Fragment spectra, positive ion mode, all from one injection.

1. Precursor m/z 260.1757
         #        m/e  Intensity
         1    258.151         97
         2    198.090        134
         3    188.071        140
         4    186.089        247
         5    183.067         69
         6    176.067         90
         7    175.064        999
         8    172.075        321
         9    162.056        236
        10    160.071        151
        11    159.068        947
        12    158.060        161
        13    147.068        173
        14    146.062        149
Ion formula probably C15H22N3O+. The call may need more than this one scan. Estimated probability 0.58. Eluted at 3.8 min.
Assigned peaks: 186.089 C12H12NO+ loss of C3H10N2; 172.075 C11H10NO+ loss of C4H12N2; 158.060 C10H8NO+ loss of C5H14N2
Candidates for C15H21N3O [M+H]+, with the chance of each: NC(=O)CCCCCCCc1nc2ccccc2[nH]1 (in silico): 0.10; not listed: 0.90

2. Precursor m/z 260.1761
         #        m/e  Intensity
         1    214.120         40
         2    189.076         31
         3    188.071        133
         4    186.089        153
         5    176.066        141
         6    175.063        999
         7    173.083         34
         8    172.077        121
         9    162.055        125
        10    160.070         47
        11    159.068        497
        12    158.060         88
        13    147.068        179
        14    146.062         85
Ion formula probably C15H22N3O+. The call may need more than this one scan. Eluted at 3.9 min.

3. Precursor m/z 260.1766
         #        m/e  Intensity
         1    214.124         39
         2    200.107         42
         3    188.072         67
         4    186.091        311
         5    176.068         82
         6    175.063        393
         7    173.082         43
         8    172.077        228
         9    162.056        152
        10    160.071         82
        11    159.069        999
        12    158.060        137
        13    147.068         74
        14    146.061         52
Ion formula probably C15H22N3O+. The call may need more than this one scan. Estimated probability 0.69. Eluted at 4.0 min.
Assigned peaks: 200.107 C13H14NO+ loss of C2H8N2; 186.091 C12H12NO+ loss of C3H10N2; 172.077 C11H10NO+ loss of C4H12N2; 158.060 C10H8NO+ loss of C5H14N2; 146.061 C9H8NO+ loss of C6H14N2
Candidates for C15H21N3O [M+H]+, with the chance of each: NC(=O)CCCCCCCc1nc2ccccc2[nH]1 (in silico): 0.11; not listed: 0.89

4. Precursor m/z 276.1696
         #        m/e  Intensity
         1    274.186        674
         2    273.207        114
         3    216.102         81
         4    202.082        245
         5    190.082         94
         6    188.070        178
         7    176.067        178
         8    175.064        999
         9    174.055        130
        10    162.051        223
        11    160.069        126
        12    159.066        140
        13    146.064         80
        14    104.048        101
Ion formula probably C15H22N3O2+. The call may need more than this one scan. Eluted at 4.0 min.

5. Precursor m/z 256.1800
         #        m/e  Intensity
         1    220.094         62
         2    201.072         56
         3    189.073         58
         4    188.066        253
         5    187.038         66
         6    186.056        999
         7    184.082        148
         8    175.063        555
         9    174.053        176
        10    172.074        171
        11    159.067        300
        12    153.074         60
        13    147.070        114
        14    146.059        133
Likely calcium adduct ion: CaC12H28N2O+. This scan alone may not settle the call. Estimated probability 0.63. Eluted at 4.1 min.

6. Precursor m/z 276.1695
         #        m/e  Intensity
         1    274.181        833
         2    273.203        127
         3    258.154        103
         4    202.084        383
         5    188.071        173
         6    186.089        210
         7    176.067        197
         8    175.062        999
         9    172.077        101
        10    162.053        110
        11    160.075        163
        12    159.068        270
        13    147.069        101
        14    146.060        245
Ion formula probably C15H22N3O2+. The call may need more than this one scan. Estimated probability 0.63. Eluted at 4.1 min.
Assigned peaks: 188.071 C11H10NO2+ loss of C4H12N2; 172.077 C11H10NO+ loss of C4H12N2O; 162.053 C9H8NO2+ loss of C6H14N2; 160.075 C10H10NO+ loss of C5H12N2O; 146.060 C9H8NO+ loss of C6H14N2O
Candidates for C15H21N3O2 [M+H]+, with the chance of each: 3-(4-aminobutyl)-6-benzylpiperazine-2,5-dione, NCCCCC1NC(=O)C(Cc2ccccc2)NC1=O: 0.14; not listed: 0.86

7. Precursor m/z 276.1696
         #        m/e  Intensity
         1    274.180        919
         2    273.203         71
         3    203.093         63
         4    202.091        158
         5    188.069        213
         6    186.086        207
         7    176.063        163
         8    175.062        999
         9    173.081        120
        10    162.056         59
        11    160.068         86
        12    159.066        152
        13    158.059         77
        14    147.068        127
Ion formula probably C15H22N3O2+. The call may need more than this one scan. Eluted at 4.2 min.

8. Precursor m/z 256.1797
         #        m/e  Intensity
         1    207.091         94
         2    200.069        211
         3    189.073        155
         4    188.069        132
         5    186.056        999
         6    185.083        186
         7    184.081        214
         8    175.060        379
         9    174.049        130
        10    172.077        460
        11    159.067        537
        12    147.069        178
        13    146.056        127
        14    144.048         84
Likely calcium adduct ion: CaC12H28N2O+. This scan alone may not settle the call. Estimated probability 0.59. Eluted at 4.2 min.

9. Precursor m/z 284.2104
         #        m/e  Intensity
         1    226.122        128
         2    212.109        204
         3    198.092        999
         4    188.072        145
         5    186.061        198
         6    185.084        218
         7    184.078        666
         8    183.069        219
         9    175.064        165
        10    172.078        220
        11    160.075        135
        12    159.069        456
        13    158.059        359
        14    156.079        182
Likely calcium adduct ion: CaC14H32N2O+. This scan alone may not settle the call. Estimated probability 0.64. Eluted at 4.5 min.

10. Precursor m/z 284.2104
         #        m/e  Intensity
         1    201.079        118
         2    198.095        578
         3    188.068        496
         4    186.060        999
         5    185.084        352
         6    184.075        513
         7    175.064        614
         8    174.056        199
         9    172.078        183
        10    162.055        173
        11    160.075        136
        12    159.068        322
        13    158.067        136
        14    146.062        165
Likely calcium adduct ion: CaC14H32N2O+. This scan alone may not settle the call. Estimated probability 0.77. Eluted at 4.5 min.

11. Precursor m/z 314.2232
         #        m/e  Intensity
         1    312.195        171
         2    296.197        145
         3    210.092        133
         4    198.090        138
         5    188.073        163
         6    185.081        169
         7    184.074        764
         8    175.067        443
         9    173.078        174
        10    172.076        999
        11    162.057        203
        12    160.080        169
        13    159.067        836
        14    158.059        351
Likely calcium adduct ion: CaC17H33NNa+. Estimated probability 0.66. Eluted at 4.6 min.

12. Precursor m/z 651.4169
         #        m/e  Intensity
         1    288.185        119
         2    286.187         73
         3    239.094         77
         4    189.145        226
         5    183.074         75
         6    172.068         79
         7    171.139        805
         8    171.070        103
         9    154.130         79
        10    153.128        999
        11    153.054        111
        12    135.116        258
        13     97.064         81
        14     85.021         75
Ion formula probably C36H59O10+. This scan alone may not settle the call. Estimated probability 0.75. Eluted at 4.7 min.
Assigned peaks: 239.094 C12H15O5+; 171.139 C10H19O2+; 153.128 C10H17O+; 153.054 C8H9O3+; 135.116 C10H15+; 97.064 C6H9O+

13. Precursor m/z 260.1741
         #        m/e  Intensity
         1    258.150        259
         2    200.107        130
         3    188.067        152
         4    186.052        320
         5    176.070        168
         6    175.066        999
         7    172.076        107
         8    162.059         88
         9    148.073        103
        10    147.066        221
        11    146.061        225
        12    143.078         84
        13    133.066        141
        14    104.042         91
Likely calcium adduct ion: CaC11H28N2O2+. Estimated probability 0.64. Eluted at 4.7 min.

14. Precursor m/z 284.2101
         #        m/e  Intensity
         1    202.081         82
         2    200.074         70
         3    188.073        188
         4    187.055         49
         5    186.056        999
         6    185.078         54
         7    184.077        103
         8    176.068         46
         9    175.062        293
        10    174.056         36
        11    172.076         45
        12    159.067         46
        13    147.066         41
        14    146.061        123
Likely calcium adduct ion: CaC14H32N2O+. This scan alone may not settle the call. Estimated probability 0.81. Eluted at 4.7 min.

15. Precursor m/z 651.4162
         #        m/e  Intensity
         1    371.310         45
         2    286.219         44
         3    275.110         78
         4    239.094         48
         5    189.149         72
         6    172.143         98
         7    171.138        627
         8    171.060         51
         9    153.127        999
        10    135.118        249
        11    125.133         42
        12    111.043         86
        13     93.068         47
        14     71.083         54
Ion formula probably C36H59O10+. This scan alone may not settle the call. Estimated probability 0.65. Eluted at 4.7 min.
Assigned peaks: 239.094 C12H15O5+; 189.149 C10H21O3+; 171.138 C10H19O2+; 153.127 C10H17O+; 135.118 C10H15+; 125.133 C9H17+; 111.043 C6H7O2+; 93.068 C7H9+

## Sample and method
Organism or sample type: Pseudomonas aeruginosa
Acquired on: microTOF LC
Study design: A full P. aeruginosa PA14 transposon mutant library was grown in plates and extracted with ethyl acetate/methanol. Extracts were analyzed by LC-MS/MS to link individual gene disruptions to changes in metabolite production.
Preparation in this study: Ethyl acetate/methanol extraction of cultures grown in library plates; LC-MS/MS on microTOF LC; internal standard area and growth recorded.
Strain: PA14
Extract: ethyl acetate/methanol
Genotype: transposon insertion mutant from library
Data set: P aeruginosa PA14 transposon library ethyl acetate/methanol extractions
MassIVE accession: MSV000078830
